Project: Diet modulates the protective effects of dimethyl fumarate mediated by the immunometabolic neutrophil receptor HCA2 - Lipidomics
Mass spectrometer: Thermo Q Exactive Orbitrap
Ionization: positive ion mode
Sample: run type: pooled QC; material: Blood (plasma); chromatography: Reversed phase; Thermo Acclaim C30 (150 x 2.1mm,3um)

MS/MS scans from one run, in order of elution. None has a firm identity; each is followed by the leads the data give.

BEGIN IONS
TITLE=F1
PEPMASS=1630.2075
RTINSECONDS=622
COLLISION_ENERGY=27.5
125.000 3
146.982 13 C2H5NaO4P+
184.074 100
185.077 6
198.090 6
573.491 4
649.523 4
651.535 4
673.520 19
674.525 9
675.535 4
697.484 4
797.511 5
798.517 3
END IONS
A weak lead: PC O-36:2;O2, C44H86NO9P, [2M+Na]+. This ion alone may not settle the call.

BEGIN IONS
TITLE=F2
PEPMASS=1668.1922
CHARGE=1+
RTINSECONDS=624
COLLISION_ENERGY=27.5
184.074 100 C5H15NO4P+
834.604 5
END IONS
[2M+H]+ of PC 40:6, C48H84NO8P. This ion alone may not settle the call.

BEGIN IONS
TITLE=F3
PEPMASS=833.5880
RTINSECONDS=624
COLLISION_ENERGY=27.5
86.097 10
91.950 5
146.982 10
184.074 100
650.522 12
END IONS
Best ion formula, uncertain: C46H84NNaO8P+. Likely class: Glycerophospholipids. What was isolated is the M+1 isotope of that ion.

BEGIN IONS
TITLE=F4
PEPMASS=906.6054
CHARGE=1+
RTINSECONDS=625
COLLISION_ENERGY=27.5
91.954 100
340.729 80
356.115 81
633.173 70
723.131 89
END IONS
Best ion formula, uncertain: C47H89NO13P+. This ion alone may not settle the call. Much of the strong signal is not assigned to this ion.

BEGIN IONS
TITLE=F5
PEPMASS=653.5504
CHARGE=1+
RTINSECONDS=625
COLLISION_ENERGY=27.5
57.070 86 C4H9+
67.055 66 C5H7+
69.070 29 C5H9+
71.086 79 C5H11+
79.054 37 C6H7+
81.070 89 C6H9+
83.086 40 C6H11+
85.101 60 C6H13+
91.054 63 C7H7+
93.070 48 C7H9+
95.086 100 C7H11+
97.101 35 C7H13+
105.070 49 C8H9+
107.086 25 C8H11+
109.102 47 C8H13+
111.117 20 C8H15+
117.070 24 C9H9+
119.086 48 C9H11+
123.117 23 C9H15+
131.086 29 C10H11+
133.102 40 C10H13+
653.552 48 precursor
END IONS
C43H73O4+; most likely C43H74O5 as [M+H-H2O]+. No structure assigned.

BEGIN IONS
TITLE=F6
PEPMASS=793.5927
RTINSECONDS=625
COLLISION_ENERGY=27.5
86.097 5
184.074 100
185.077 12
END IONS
Probably PC O-38:6, C46H82NO7P, as [M+H]+. What was isolated is the M+1 isotope of that ion.

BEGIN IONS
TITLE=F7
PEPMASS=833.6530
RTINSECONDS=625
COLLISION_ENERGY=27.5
86.097 7 C5H12N+
146.982 8
184.074 100 C5H15NO4P+
650.523 9
END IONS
A weak lead: SM 44:6;O2, C49H89N2O6P, [M+H]+. The spectrum may be mixed.

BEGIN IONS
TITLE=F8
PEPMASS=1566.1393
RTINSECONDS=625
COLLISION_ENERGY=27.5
125.000 3
146.982 17 C2H5NaO4P+
184.074 100
185.077 4
198.090 3
573.489 6
577.523 4
599.504 6
623.501 10
649.519 11
673.526 4
697.478 5
723.500 4
747.504 3
756.560 4
773.518 4
782.568 3
832.590 3
END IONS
Best ion formula, uncertain: C86H164N2NaO16P2+. The spectrum may be mixed.

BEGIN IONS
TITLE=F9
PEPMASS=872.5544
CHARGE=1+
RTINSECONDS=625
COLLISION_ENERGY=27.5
84.876 12
86.097 53 C5H12N+
88.057 15
91.954 33
162.957 100 C2H5KO4P+
184.075 24
293.331 14
END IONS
Probably PC 40:6, C48H84NO8P, as [M+K]+. This ion alone may not settle the call.

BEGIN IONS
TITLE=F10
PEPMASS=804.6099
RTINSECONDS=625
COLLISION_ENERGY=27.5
86.097 5 C5H12N+
91.954 4
146.983 4
184.074 100 C5H15NO4P+
END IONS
C44H87NO9P+; most likely C44H86NO9P as [M+H]+. No structure assigned. Likely class: Glycerophospholipids.

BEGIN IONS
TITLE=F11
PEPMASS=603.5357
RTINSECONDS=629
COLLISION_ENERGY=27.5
55.055 21 C4H7+
57.070 43 C4H9+
67.054 50 C5H7+
69.070 27 C5H9+
71.086 39 C5H11+
81.070 64 C6H9+
83.086 46 C6H11+
85.102 36 C6H13+
91.951 100
95.086 96 C7H11+
97.102 31 C7H13+
107.086 14 C8H11+
109.101 43 C8H13+
111.117 17 C8H15+
121.101 22 C9H13+
123.117 23 C9H15+
135.117 14 C10H15+
265.253 12 C18H33O+
341.306 33 C21H41O3+
507.596 14
507.671 14
603.540 60 precursor
END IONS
Best ion formula, uncertain: C39H71O4+.

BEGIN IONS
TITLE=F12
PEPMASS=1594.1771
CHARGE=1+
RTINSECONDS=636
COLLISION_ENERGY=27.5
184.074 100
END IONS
Probably PC 36:2, C44H84NO8P, as [2M+Na]+. This ion alone may not settle the call.

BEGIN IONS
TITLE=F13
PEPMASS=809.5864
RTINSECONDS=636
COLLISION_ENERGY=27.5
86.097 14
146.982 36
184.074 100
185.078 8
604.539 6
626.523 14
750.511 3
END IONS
Best ion formula, uncertain: C44H84NNaO8P+. Likely class: Glycerophospholipids. What was isolated is the M+1 isotope of that ion.

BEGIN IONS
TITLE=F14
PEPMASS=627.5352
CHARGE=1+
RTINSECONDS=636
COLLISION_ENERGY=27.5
55.055 16 C4H7+
57.070 71 C4H9+
67.055 47 C5H7+
69.070 29 C5H9+
71.086 75 C5H11+
79.055 26 C6H7+
81.070 67 C6H9+
83.086 28 C6H11+
85.101 53 C6H13+
91.055 47 C7H7+
93.070 31 C7H9+
95.086 85 C7H11+
97.102 31 C7H13+
105.070 29 C8H9+
109.102 36 C8H13+
119.086 49 C9H11+
121.102 16 C9H13+
123.117 18 C9H15+
133.102 37 C10H13+
203.180 27 C15H23+
341.306 100 C21H41O3+
627.536 21 precursor
END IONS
Best ion formula, uncertain: C41H71O4+.

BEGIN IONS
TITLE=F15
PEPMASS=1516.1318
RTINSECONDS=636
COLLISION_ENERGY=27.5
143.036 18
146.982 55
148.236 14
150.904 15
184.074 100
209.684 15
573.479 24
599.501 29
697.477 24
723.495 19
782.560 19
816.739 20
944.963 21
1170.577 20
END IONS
The ion is C84H161N2O16P2+. This ion alone may not settle the call. Much of the strong signal is not assigned to this ion.
